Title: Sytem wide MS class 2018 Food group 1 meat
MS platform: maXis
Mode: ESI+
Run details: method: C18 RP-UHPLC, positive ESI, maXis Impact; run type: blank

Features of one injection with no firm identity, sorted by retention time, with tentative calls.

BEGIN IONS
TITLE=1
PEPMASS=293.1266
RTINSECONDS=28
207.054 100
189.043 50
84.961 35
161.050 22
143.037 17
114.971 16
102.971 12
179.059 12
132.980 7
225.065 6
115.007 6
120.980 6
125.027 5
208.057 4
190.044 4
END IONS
Probably not a sample metabolite as such: calcium adduct ion, CaC11H25O6+. Estimated probability 0.77.

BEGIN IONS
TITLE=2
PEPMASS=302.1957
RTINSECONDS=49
102.092 100 C5H12NO+
123.118 47 C9H15+
302.197 23 C15H28NO5+ precursor
128.107 15 C7H14NO+
84.082 12
81.071 8
124.119 8
184.169 7 C11H22NO+
95.087 4
END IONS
Tentatively CC1(C)CC(OC(=O)CCC(=O)O)CC(C)(C)N1CCO (C15H27NO5, [M+H]+). Estimated probability 0.65.
Candidates for C15H27NO5 [M+H]+, with the chance of each: 65% CC1(C)CC(OC(=O)CCC(=O)O)CC(C)(C)N1CCO; 5% CC1(C)CC(O)CC(C)(C)N1CCOC(=O)CCC(=O)O; 4% CCON1C(C)(C)CC(OC(=O)CCC(=O)O)CC1(C)C; 3% CC(O)N1C(C)(C)CC(OC(=O)CCC(=O)O)CC1(C)C; 23% something else

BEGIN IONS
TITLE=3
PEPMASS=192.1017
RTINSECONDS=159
192.101 100 C11H14NO2+ precursor
150.090 49 C9H12NO+
134.060 41 C8H8NO+
181.073 30
108.081 16 C7H10N+
122.060 13 C7H8NO+
151.094 8
164.072 7
139.063 7 C7H9NO2+•
174.091 7 C11H12NO+
106.065 7 C7H8N+
135.044 5 C8H7O2+
135.061 5
107.073 5
132.082 4
107.048 3 C7H7O+
182.073 3
148.077 3 C9H10NO+
END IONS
Composition C11H14NO2+; not identified further. This scan alone may not settle the call. Estimated probability 0.96.

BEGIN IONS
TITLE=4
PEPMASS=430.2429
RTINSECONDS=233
216.123 100 C10H18NO4+
159.064 29 C7H11O4+
115.040 14 C5H7O3+
430.245 12 C21H36NO8+ precursor
123.117 12 C9H15+
217.126 9
102.092 8 C5H12NO+
242.138 6 C12H20NO4+
176.095 3
END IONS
Likely COC(=O)CCC(=O)OCCN1C(C)(C)CC(OC(=O)CCC(=O)OC)CC1(C)C (C21H35NO8, [M+H]+). Likely class: Carboxylic acids and derivatives. Estimated probability 0.78.
Candidates for C21H35NO8 [M+H]+, with the chance of each: 78% COC(=O)CCC(=O)OCCN1C(C)(C)CC(OC(=O)CCC(=O)OC)CC1(C)C; 22% something else

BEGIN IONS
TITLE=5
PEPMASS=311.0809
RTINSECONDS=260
156.077 100 C6H10N3O2+
156.011 38 C6H6NO2S+
108.045 36 C6H6NO+
311.081 20 C12H15N4O4S+ precursor
245.103 11 C12H13N4O2+
154.061 11 C6H8N3O2+
218.023 9 C6H8N3O4S+
92.050 8 C6H6N+
173.058 8
155.068 7
157.079 7
230.080 4
141.053 4
127.050 4
157.049 3
END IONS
Likely Sulfadimethoxine, COc1cc(NS(=O)(=O)c2ccc(N)cc2)nc(OC)n1 (C12H14N4O4S, [M+H]+). Estimated probability 0.79.
Candidates for C12H14N4O4S [M+H]+, with the chance of each: 79% Sulfadimethoxine, COc1cc(NS(=O)(=O)c2ccc(N)cc2)nc(OC)n1; 9% sulphamoprine, COc1cc(OC)nc(NS(=O)(=O)c2ccc(N)cc2)n1; 5% Sulfadoxine, COc1ncnc(NS(=O)(=O)c2ccc(N)cc2)c1OC; 7% something else

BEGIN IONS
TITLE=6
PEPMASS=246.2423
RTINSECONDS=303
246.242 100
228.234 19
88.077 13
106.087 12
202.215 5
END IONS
Composition C14H32NO2+; not identified further. This scan alone may not settle the call.

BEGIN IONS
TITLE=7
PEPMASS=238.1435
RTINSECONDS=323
178.122 100 C11H16NO+
136.112 33 C9H14N+
148.075 22 C9H10NO+
179.126 10
109.065 9 C7H9O+
238.144 9 C13H20NO3+ precursor
150.128 6 C10H16N+
119.086 5 C9H11+
137.097 4 C9H13O+
149.082 4
162.092 4
108.080 3
121.088 3
END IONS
Likely formula C13H19NO3 ([M+H]+, ion C13H20NO3+). Estimated probability 0.89.

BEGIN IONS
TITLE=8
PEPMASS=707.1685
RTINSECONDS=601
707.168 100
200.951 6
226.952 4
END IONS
Likely siloxane background ion. This scan alone may not settle the call. Estimated probability 0.93.

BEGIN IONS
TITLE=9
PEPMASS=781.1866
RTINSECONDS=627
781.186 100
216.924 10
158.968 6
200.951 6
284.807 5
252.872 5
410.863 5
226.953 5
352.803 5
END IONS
Likely siloxane background ion. This scan alone may not settle the call. Estimated probability 0.93.

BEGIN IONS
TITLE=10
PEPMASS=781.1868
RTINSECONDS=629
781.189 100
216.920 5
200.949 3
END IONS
Likely siloxane background ion. This scan alone may not settle the call. Estimated probability 0.93.

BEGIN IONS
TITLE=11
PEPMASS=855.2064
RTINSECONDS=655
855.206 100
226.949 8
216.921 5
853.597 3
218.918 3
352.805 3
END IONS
Likely siloxane background ion. This scan alone may not settle the call. Estimated probability 0.93.

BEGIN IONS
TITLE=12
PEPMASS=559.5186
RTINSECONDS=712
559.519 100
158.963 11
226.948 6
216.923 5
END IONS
Composition C34H68N2NaO2+; not identified further. Another ion of the same compound would help confirm this.

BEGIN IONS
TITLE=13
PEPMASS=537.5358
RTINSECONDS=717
282.280 100 C18H36NO+
299.306 20 C18H39N2O+
283.283 18
281.294 16 C18H37N2+
300.311 5
END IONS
Tentatively N-[2-(hexadecanoylamino)ethyl]hexadecanamide, CCCCCCCCCCCCCCCC(=O)NCCNC(=O)CCCCCCCCCCCCCCC or a related isomer (C34H68N2O2, [M+H]+). Estimated probability 0.68.
Candidates for C34H68N2O2 [M+H]+, with the chance of each: 68% N-[2-(hexadecanoylamino)ethyl]hexadecanamide, CCCCCCCCCCCCCCCC(=O)NCCNC(=O)CCCCCCCCCCCCCCC; 32% something else

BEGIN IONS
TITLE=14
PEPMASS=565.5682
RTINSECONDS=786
282.279 100 C18H36NO+
310.311 95 C20H40NO+
311.315 28
299.306 26 C18H39N2O+
327.337 22 C20H43N2O+
283.282 16
281.297 16
226.952 13
565.569 10 C36H73N2O2+ precursor
158.963 9
309.323 8
328.339 6
90.980 4
184.892 4
284.287 3
END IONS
Likely N-[2-(hexadecanoylamino)ethyl]octadecanamide, CCCCCCCCCCCCCCCCCC(=O)NCCNC(=O)CCCCCCCCCCCCCCC or a close isomer (C36H72N2O2, [M+H]+). This scan alone may not settle the call. Estimated probability 0.72.
Candidates for C36H72N2O2 [M+H]+, with the chance of each: 72% N-[2-(hexadecanoylamino)ethyl]octadecanamide, CCCCCCCCCCCCCCCCCC(=O)NCCNC(=O)CCCCCCCCCCCCCCC; 28% something else

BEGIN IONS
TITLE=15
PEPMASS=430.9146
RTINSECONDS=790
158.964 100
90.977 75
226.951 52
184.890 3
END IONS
Probably not a sample metabolite as such: salt cluster ion, C6H6O12Na7+. Estimated probability 0.84.
